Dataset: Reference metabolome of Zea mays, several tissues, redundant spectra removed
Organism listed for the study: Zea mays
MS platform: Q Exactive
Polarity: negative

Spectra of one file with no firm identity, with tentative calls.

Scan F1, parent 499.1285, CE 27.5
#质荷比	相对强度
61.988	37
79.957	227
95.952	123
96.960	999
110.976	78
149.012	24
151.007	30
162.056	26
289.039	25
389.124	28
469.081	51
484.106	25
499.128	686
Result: Tentative formulas, best first: C23H23N4O7S- (score 0.10, explains 95%).

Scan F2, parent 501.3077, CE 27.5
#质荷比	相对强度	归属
59.014	64	C2H3O2-
71.014	140	C3H3O2-
89.025	31
101.024	22
113.024	28
279.233	999	C18H31O2-
293.248	31
303.234	32
321.244	92	C20H33O3-
351.253	25
Result: Tentative composition C26H45O9-.

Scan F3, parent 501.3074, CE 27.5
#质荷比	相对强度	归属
58.006	34
59.014	749	C2H3O2-
71.014	87	C3H3O2-
73.030	86	C3H5O2-
85.029	39
89.024	30
101.024	22
113.024	73	C5H5O3-
134.895	60
263.238	28
275.238	29
279.233	999	C18H31O2-
293.249	372	C19H33O2-
303.231	37
321.243	85	C20H33O3-
Result: Likely formula C24H42O7 ([M+CH3COO]-, ion C26H45O9-).

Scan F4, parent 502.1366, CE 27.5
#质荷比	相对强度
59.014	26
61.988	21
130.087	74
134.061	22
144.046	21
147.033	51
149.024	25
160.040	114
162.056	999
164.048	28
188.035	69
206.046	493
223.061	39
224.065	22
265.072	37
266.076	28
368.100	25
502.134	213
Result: Small ions: 130.087 C6H12NO2-.

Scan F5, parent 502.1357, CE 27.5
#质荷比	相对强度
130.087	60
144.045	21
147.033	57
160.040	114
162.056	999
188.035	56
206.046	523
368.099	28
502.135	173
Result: Tentative formulas, best first: C24H24NO11- (score 0.86, explains 97%); C25H28NO6S2- (score 0.13, explains 97%). The first would be C24H25NO11 as [M-H]-. Under C24H24NO11-: peaks explained: 206.046 C10H8NO4-, 188.035 C10H6NO3-, 162.056 C9H8NO2-, 160.040 C9H6NO2-, 130.087 C6H12NO2-.

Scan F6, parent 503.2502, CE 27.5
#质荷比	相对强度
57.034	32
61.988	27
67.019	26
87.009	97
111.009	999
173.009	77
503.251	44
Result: Tentative formulas, best first: C24H39O11- (score 0.90, explains 93%). Under C24H39O11-: peaks explained: 173.009 C6H5O6-, 111.009 C5H3O3-, 87.009 C3H3O3-.

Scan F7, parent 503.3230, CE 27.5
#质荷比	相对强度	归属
59.014	962	C2H3O2-
71.014	49	C3H3O2-
113.024	48	C5H5O3-
251.202	220	C16H27O2-
281.249	999	C18H33O2-
295.264	246	C19H35O2-
323.259	68	C20H35O3-
Result: Tentative composition C26H47O9-.

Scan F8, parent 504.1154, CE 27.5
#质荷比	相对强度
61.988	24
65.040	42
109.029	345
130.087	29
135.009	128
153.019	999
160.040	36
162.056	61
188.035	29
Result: Tentative formulas, best first: C23H22NO12- (score 0.73, explains 95%). The first would be C23H23NO12 as [M-H]-. Under C23H22NO12-: main product ions: 162.056 C9H8NO2-, 153.019 C7H5O4-, 109.029 C6H5O2-, 65.040 C5H5-.

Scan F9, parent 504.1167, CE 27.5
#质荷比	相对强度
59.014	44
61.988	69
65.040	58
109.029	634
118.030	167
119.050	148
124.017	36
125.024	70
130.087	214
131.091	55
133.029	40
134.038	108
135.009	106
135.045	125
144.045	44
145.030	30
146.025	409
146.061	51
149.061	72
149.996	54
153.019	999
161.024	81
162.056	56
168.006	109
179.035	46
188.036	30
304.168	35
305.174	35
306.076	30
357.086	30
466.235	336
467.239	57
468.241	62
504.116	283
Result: Small ions: 130.087 C6H12NO2-, 125.024 C6H5O3-, 109.029 C6H5O2-, 65.040 C5H5-.

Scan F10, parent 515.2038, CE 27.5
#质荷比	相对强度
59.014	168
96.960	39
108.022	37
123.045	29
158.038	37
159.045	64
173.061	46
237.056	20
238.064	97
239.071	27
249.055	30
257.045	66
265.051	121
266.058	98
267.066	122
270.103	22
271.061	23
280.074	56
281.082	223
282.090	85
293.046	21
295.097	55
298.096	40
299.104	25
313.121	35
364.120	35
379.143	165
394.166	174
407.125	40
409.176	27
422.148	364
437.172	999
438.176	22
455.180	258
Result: Tentative formulas, best first: C26H31N2O9- (score 0.42, explains 94%). Small ions: 59.014 C2H3O2-.

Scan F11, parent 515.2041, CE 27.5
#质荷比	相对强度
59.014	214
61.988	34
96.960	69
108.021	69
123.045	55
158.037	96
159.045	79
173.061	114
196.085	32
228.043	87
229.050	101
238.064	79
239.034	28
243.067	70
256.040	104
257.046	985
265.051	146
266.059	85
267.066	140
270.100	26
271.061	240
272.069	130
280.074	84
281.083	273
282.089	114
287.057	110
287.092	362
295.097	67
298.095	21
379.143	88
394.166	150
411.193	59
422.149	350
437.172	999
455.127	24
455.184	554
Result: Precursor loses C2H4O2 to 455.184. Small ions: 123.045 C7H7O2-, 59.014 C2H3O2-.

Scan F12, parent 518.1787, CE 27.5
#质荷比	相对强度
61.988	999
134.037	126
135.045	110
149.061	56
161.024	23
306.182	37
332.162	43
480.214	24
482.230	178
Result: Tentative formulas, best first: C22H33NO11P- (score 0.40, explains 82%).

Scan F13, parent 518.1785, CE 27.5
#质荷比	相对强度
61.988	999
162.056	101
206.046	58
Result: Tentative formulas, best first: C22H33NO11P- (score 0.44, explains 100%); C25H32N3O5S2- (score 0.24, explains 100%).

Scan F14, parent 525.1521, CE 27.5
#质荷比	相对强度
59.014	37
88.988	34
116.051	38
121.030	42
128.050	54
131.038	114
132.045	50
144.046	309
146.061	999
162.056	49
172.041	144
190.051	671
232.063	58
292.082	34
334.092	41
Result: Tentative formulas, best first: C26H25N2O10- (score 0.11, explains 90%). Small ions: 128.050 C9H6N-.

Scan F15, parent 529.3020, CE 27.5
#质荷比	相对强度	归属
57.034	31
59.014	142	C2H3O2-
71.014	158	C3H3O2-
72.993	63	C2HO3-
75.009	174	C2H3O3-
85.029	188	C4H5O2-
87.009	70	C3H3O3-
89.024	42	C3H5O3-
95.014	39
99.009	96	C4H3O3-
113.024	182	C5H5O3-
117.019	31
175.025	22
249.062	136	C9H13O8-
279.233	999	C18H31O2-
447.252	20
511.292	35
529.302	959	C27H45O10- precursor
Result: [M-H]- of C27H46O10; a weak lead is CCCCCC=CCC=CCCCCCCCC(=O)OCC(O)COC1OC(C(=O)O)C(O)C(O)C1O or something close to it. Class: Fatty Acyls.
Ranked candidates for C27H46O10 [M-H]-: 0.37 CCCCCC=CCC=CCCCCCCCC(=O)OCC(O)COC1OC(C(=O)O)C(O)C(O)C1O; 0.63 other

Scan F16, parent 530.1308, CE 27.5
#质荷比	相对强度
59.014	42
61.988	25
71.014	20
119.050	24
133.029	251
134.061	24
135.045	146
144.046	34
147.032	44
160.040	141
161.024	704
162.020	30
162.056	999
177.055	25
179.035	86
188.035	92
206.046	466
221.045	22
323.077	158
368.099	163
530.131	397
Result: Tentative formulas, best first: C25H24NO12- (score 0.82, explains 100%). The first would be C25H25NO12 as [M-H]-. Under C25H24NO12-: assigned ions: 368.099 C16H18NO9-, 323.077 C15H15O8-, 206.046 C10H8NO4-, 188.035 C10H6NO3-, 179.035 C9H7O4-, 162.056 C9H8NO2-, 161.024 C9H5O3-, 160.040 C9H6NO2-, 135.045 C8H7O2-, 133.029 C8H5O2-, 59.014 C2H3O2-.
